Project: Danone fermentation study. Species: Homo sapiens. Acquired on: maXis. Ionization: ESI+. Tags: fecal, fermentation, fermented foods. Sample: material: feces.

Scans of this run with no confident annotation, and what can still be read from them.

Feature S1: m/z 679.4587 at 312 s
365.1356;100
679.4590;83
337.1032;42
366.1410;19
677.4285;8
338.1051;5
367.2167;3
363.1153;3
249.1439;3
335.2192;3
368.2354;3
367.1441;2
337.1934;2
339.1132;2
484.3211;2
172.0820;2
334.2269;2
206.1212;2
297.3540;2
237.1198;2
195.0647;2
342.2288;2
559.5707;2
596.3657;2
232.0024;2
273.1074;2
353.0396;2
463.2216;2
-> Ion formula probably C33H68NaO12+. This ion alone may not settle the call.

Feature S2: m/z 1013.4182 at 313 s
1013.4283;100 = C46H70NaO23+ (precursor)
953.4020;32 = C46H65O21+ loss of H5NaO2
833.3651;12 = C35H61O22+ loss of C11H9NaO
893.3983;11
894.3803;10 = C42H63NaO19+•
141.0667;9
954.4111;9 = C46H66O21+•
289.1982;9
131.0901;9
477.2550;8
565.6271;8
550.1066;8
169.0888;8
653.2903;7 = C34H46NaO11+
195.1138;7
337.1040;7 = C18H18NaO5+
332.2037;7
319.1278;7
370.2007;7
748.3395;7
773.8251;7
143.0660;7
367.1228;7 = C14H23O11+
451.2534;7 = C21H39O10+
833.3094;7 = C37H53O21+ loss of C9H17NaO2
649.8117;6
766.1362;6
963.5250;6
-> Ion formula probably C46H70NaO23+. This scan alone may not settle the call.

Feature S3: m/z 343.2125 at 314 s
163.0748;100 = C10H11O2+ loss of C8H20O4
105.0322;26
325.1987;19
155.1017;15
190.1138;10
95.0832;9
109.0984;8
167.1040;7
164.0822;7
167.1459;7
326.2377;7
81.0724;6
137.0975;6
216.1901;6
301.1981;6
125.0979;5
135.1198;5
189.1144;5
106.0371;5
91.0544;5 = C7H7+
271.2021;5
171.0956;5
303.9827;4
109.0677;4
138.0986;4
93.0721;4
156.1115;4
289.2119;4
-> Ion formula probably C18H31O6+. This scan alone may not settle the call.
